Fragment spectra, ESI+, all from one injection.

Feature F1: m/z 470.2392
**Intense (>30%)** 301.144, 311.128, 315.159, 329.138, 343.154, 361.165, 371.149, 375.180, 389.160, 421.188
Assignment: Ion C23H36NO9+, likely [M+NH4]+ of C23H32O9; structure open. tR 9.1 min.
Assigned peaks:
  343.154: C20H23O5+
  361.165: C20H25O6+
  371.149: C21H23O6+ loss of C2H13NO3
  375.180: C21H27O6+ loss of C2H9NO3
  389.160: C21H25O7+ loss of C2H11NO2

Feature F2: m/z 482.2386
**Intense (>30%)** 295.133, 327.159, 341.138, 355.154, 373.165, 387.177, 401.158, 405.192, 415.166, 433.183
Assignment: Ion C24H36NO9+, likely [M+NH4]+ of C24H32O9; structure open. tR 9.1 min.
Assigned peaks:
  355.154: C21H23O5+
  373.165: C21H25O6+

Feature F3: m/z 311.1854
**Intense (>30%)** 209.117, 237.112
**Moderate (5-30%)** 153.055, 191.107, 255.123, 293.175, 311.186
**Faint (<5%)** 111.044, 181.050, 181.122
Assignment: Ion C17H27O5+, likely [M+H]+ of C17H26O5; structure open. tR 9.1 min.
Assigned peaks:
  111.044: C6H7O2+
  153.055: C8H9O3+
  181.050: C9H9O4+
  191.107: C12H15O2+
  209.117: C12H17O3+
  237.112: C13H17O4+ loss of C4H10O
  255.123: C13H19O5+ loss of C4H8
  293.175: C17H25O4+ loss of H2O
  311.186: precursor

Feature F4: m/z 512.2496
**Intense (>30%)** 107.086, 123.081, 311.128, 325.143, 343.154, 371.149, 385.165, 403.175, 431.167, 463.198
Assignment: Ion C25H38NO10+, likely [M+NH4]+ of C25H34O10; structure open. tR 9.1 min.
Assigned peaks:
  107.086: C8H11+
  123.081: C8H11O+
  385.165: C22H25O6+
  403.175: C22H27O7+

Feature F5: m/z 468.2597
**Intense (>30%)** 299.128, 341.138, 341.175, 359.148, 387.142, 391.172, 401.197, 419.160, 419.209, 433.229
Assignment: Ion C24H38NO8+, likely [M+NH4]+ of C24H34O8; structure open. tR 9.2 min.

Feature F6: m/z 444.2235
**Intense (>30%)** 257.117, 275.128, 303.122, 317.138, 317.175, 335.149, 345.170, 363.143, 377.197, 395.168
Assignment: Best ion formula, uncertain: C21H34NO9+. Another ion of the same compound would help confirm this. tR 9.2 min.
Assigned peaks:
  317.138: C18H21O5+
  317.175: C19H25O4+
  335.149: C18H23O6+
  345.170: C20H25O5+ loss of CH9NO4

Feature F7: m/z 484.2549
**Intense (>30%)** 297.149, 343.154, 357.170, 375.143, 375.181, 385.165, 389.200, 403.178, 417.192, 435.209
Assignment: Ion C24H38NO9+, likely [M+NH4]+ of C24H34O9; structure open. tR 9.2 min.

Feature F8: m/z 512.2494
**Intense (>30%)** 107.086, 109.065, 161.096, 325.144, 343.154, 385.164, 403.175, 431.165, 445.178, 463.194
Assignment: Ion C25H38NO10+, likely [M+NH4]+ of C25H34O10; structure open. tR 9.2 min.
Assigned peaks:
  107.086: C8H11+
  109.065: C7H9O+
  161.096: C11H13O+
  385.164: C22H25O6+
  403.175: C22H27O7+

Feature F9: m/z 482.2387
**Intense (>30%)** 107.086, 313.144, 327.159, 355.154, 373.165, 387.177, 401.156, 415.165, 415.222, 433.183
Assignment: Ion formula C24H36NO9+; adduct and structure open. tR 9.3 min.
Assigned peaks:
  107.086: C8H11+
  355.154: C21H23O5+
  373.165: C21H25O6+

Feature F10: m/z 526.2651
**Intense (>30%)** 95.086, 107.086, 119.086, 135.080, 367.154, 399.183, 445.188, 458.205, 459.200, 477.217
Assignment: Ion C26H40NO10+, likely [M+NH4]+ of C26H36O10; structure open. tR 9.3 min.
Assigned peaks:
  95.086: C7H11+
  107.086: C8H11+
  119.086: C9H11+
  135.080: C9H11O+

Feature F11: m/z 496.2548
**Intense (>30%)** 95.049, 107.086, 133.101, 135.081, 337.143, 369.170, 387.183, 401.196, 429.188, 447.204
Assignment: Ion C25H38NO9+, likely [M+NH4]+ of C25H34O9; structure open. tR 9.3 min.
Assigned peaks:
  95.049: C6H7O+
  107.086: C8H11+
  133.101: C10H13+
  135.081: C9H11O+
  369.170: C22H25O5+
  401.196: C23H29O6+ loss of C2H9NO3

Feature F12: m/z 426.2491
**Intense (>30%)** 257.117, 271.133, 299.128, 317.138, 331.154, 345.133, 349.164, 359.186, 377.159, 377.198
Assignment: Ion C22H36NO7+, likely [M+NH4]+ of C22H32O7; structure open. tR 9.3 min.

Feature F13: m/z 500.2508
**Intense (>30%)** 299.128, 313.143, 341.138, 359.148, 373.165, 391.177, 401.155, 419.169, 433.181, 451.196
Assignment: Ion C24H38NO10+, likely [M+NH4]+ of C24H34O10; structure open. tR 9.3 min.
Assigned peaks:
  373.165: C21H25O6+
  391.177: C21H27O7+
  451.196: C23H31O9+ loss of CH7NO

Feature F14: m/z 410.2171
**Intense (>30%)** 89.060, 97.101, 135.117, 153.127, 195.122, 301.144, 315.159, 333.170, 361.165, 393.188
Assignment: Best ion formula, uncertain: C21H32NO7+. tR 9.3 min.
Assigned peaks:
  89.060: C4H9O2+
  97.101: C7H13+
  135.117: C10H15+
  153.127: C10H17O+
  301.144: C18H21O4+
  315.159: C19H23O4+ loss of C2H9NO3
  333.170: C19H25O5+ loss of C2H7NO2
  361.165: C20H25O6+ loss of CH7NO

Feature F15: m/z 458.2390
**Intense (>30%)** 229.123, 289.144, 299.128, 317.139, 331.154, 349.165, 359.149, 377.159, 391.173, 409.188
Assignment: Ion C22H36NO9+, likely [M+NH4]+ of C22H32O9; structure open. tR 9.4 min.
Assigned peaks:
  229.123: C15H17O2+
  331.154: C19H23O5+
  349.165: C19H25O6+
  359.149: C20H23O6+ loss of C2H13NO3
  377.159: C20H25O7+ loss of C2H11NO2

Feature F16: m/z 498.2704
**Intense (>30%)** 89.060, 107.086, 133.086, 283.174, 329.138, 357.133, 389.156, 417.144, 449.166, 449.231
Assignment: Ion formula C25H40NO9+; adduct and structure open. This scan alone may not settle the call. tR 9.4 min.

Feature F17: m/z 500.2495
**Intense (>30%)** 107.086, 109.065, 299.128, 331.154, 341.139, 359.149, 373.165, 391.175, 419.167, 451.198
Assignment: Ion C24H38NO10+, likely [M+NH4]+ of C24H34O10; structure open. tR 9.4 min.
Assigned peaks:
  107.086: C8H11+
  109.065: C7H9O+
  373.165: C21H25O6+
  391.175: C21H27O7+

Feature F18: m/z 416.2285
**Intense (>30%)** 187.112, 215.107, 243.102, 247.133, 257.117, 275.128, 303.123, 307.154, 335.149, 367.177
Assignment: Ion C20H34NO8+, likely [M+NH4]+ of C20H30O8; structure open. tR 9.4 min.
Assigned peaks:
  187.112: C13H15O+
  215.107: C14H15O2+
  303.123: C17H19O5+
  307.154: C17H23O5+
  335.149: C18H23O6+ loss of C2H11NO2

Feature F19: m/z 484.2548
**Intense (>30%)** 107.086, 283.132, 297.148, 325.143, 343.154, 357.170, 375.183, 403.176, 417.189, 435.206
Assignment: Ion formula C24H38NO9+; adduct and structure open. tR 9.5 min.
Assigned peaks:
  107.086: C8H11+
  357.170: C21H25O5+
  403.176: C22H27O7+ loss of C2H11NO2

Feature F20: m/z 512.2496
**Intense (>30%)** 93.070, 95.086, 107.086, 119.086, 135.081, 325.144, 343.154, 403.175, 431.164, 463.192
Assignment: Ion C25H38NO10+, likely [M+NH4]+ of C25H34O10; structure open. tR 9.5 min.
Assigned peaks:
  93.070: C7H9+
  95.086: C7H11+
  107.086: C8H11+
  119.086: C9H11+
  135.081: C9H11O+
  403.175: C22H27O7+

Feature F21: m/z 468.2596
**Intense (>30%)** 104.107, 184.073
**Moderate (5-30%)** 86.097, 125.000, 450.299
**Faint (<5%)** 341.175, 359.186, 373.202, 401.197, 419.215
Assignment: Fragments with one fitting formula: 104.107 C5H14NO+, 86.097 C5H12N+. Formula candidates: C24H38NO8+, score 0.80. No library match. tR 9.5 min.

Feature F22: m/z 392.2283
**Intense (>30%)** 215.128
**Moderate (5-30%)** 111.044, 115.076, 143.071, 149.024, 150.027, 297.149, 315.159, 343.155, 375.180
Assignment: Ion C18H34NO8+, likely [M+NH4]+ of C18H30O8; structure open. This scan alone may not settle the call. tR 9.5 min.
Assigned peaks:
  111.044: C6H7O2+
  115.076: C6H11O2+
  143.071: C7H11O3+
  149.024: C8H5O3+
  215.128: C11H19O4+

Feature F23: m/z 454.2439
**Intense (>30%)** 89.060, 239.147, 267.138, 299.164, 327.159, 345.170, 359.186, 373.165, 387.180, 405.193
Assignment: Ion C23H36NO8+, likely [M+NH4]+ of C23H32O8; structure open. tR 9.5 min.
Assigned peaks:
  89.060: C4H9O2+
  327.159: C20H23O4+
  345.170: C20H25O5+
  359.186: C21H27O5+ loss of C2H9NO3
  373.165: C21H25O6+ loss of C2H11NO2
  387.180: C22H27O6+ loss of CH9NO2

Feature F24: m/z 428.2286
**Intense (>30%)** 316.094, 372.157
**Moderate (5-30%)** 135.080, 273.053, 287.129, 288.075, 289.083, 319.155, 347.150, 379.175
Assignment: Reads as calcium adduct ion (CaC15H38N3O8+). tR 9.6 min.

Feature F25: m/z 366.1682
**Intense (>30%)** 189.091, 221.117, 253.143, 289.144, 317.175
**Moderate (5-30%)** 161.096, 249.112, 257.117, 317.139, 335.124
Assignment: Reads as calcium adduct ion (CaC16H31O5Na+). tR 9.6 min.

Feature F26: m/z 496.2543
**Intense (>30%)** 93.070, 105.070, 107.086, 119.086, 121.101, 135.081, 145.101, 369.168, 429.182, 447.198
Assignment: Ion C25H38NO9+, likely [M+NH4]+ of C25H34O9; structure open. tR 9.6 min.
Assigned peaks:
  93.070: C7H9+
  105.070: C8H9+
  107.086: C8H11+
  119.086: C9H11+
  121.101: C9H13+
  135.081: C9H11O+
  145.101: C11H13+

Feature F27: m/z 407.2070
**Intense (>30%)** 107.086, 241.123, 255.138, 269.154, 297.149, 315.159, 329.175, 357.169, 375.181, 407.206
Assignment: Ion C22H31O7+, likely [M+H]+ of C22H30O7; structure open. tR 9.6 min.
Assigned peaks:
  107.086: C8H11+
  241.123: C16H17O2+
  255.138: C17H19O2+
  269.154: C18H21O2+
  297.149: C19H21O3+
  315.159: C19H23O4+ loss of C3H8O3
  329.175: C20H25O4+ loss of C2H6O3
  357.169: C21H25O5+ loss of CH6O2
  375.181: C21H27O6+ loss of CH4O
  407.206: precursor

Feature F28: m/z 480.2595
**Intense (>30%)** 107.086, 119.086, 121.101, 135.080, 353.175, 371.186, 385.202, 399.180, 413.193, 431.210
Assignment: Ion C25H38NO8+, likely [M+NH4]+ of C25H34O8; structure open. tR 9.7 min.
Assigned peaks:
  107.086: C8H11+
  119.086: C9H11+
  121.101: C9H13+
  135.080: C9H11O+
  353.175: C22H25O4+
  371.186: C22H27O5+
  385.202: C23H29O5+ loss of C2H9NO3
  399.180: C23H27O6+ loss of C2H11NO2

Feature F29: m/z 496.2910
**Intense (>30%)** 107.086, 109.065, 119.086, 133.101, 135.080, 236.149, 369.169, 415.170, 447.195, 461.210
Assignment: Best ion formula, uncertain: C26H42NO8+. tR 9.7 min.
Assigned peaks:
  107.086: C8H11+
  109.065: C7H9O+
  119.086: C9H11+
  133.101: C10H13+
  135.080: C9H11O+
  236.149: C10H22NO5+

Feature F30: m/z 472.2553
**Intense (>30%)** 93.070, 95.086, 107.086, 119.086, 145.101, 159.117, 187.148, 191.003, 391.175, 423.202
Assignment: Best ion formula, uncertain: C23H38NO9+. Another ion of the same compound would help confirm this. tR 9.8 min.
Assigned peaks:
  93.070: C7H9+
  95.086: C7H11+
  107.086: C8H11+
  119.086: C9H11+
  145.101: C11H13+
  159.117: C12H15+
  187.148: C14H19+
  391.175: C21H27O7+ loss of C2H11NO2
  423.202: C22H31O8+ loss of CH7NO

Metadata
Source given for the study: Ocean Environmental Samples
Mass spectrometer: Q Exactive
Method: Q Exactive
Title: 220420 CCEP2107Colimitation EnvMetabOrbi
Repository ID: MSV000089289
